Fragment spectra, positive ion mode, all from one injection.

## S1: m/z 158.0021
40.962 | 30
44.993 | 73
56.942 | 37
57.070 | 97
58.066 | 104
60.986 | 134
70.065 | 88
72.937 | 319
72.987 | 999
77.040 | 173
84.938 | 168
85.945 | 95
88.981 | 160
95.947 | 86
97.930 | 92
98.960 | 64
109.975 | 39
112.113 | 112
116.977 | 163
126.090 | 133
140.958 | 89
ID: Likely inorganic or metal-containing ion.

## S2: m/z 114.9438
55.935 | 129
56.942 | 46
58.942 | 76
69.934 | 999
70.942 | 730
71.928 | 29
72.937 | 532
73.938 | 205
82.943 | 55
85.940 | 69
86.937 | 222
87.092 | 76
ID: Likely inorganic or metal-containing ion.

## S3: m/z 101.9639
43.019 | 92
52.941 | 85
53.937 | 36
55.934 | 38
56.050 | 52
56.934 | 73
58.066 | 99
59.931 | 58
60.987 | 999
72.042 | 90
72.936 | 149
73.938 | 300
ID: Likely inorganic or metal-containing ion.

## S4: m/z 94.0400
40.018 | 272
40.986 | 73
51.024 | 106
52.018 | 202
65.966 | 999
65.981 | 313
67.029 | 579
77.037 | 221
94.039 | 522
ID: Likely formula C4H3N3 ([M+H]+, ion C4H4N3+).

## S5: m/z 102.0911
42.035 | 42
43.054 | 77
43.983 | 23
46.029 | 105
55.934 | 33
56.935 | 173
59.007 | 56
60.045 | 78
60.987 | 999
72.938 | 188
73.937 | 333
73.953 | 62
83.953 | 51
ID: Mass differences fit C4H8 to 46.029. Small ions: 60.045 C2H6NO+, 43.054 C3H7+. No formula scored well. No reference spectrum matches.

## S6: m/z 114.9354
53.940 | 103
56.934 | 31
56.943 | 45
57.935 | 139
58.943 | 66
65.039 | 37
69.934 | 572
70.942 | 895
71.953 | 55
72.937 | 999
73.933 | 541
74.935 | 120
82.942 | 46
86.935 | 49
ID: Likely inorganic or metal-containing ion.

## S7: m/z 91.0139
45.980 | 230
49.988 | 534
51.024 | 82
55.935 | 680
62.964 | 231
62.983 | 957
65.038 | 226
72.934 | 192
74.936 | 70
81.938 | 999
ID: Likely inorganic or metal-containing ion.

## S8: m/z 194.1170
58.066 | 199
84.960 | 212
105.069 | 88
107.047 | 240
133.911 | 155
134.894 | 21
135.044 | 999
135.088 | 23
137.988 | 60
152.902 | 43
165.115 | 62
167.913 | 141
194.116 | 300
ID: Tentative composition C11H16NO2+. This spectrum alone may not be enough to confirm it.
Fragment ions: 194.116 precursor; 135.044 C8H7O2+ (loss of C3H9N)

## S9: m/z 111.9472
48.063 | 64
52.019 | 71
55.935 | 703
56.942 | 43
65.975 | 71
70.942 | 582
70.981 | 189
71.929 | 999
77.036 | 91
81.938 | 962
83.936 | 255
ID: Likely inorganic or metal-containing ion.

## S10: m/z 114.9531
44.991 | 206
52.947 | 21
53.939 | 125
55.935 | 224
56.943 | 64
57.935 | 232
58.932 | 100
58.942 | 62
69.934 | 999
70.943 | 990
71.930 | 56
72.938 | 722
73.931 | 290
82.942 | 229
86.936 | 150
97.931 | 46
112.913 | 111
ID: Likely inorganic or metal-containing ion.

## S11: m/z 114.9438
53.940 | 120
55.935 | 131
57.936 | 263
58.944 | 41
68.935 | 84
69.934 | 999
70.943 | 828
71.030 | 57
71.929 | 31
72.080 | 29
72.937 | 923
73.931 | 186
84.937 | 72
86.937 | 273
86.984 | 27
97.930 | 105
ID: Likely inorganic or metal-containing ion.

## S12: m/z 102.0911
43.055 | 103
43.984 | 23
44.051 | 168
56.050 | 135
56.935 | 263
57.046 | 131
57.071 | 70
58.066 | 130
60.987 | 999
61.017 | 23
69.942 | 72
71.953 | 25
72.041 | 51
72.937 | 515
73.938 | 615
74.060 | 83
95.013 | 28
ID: Tentative composition C5H12NO+. This spectrum alone may not be enough to confirm it. Much of the strong signal is not assigned to this ion.

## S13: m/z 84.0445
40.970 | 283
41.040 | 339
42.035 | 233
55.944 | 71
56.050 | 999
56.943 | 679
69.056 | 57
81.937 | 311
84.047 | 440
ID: Tentative composition C4H6NO+. This spectrum alone may not be enough to confirm it.

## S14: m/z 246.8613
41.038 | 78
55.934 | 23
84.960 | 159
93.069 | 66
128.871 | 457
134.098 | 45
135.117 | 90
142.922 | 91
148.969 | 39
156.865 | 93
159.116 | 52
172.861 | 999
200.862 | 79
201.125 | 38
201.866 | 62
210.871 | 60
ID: Likely inorganic or metal-containing ion.

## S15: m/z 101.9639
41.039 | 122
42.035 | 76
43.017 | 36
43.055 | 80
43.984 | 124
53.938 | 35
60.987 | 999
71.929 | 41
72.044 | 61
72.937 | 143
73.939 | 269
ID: Likely inorganic or metal-containing ion.

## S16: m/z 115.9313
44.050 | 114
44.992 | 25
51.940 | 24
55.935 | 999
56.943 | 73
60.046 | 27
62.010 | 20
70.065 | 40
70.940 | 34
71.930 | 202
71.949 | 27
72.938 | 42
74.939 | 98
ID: Likely inorganic or metal-containing ion.

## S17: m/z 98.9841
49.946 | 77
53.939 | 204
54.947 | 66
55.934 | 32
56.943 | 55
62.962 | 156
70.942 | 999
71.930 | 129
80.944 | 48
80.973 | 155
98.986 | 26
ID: Likely inorganic or metal-containing ion.

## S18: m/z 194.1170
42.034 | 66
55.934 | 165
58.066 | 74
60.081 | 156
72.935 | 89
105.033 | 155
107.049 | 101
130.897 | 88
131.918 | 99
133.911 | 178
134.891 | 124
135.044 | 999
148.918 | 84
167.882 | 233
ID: Likely formula C11H15NO2 ([M+H]+, ion C11H16NO2+).
Fragment ions: 135.044 C8H7O2+ (loss of C3H9N); 107.049 C7H7O+ (loss of C4H9NO); 105.033 C7H5O+ (loss of C4H11NO); 60.081 C3H10N+ (loss of C8H6O2); 42.034 C2H4N+ (loss of C9H12O2)

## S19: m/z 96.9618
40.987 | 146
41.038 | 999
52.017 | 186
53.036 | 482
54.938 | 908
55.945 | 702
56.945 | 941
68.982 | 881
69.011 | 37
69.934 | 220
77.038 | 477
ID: Likely inorganic or metal-containing ion.

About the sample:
Sample origin: Homo sapiens
Instrument: 6545 Q-TOF LC/MS
Study: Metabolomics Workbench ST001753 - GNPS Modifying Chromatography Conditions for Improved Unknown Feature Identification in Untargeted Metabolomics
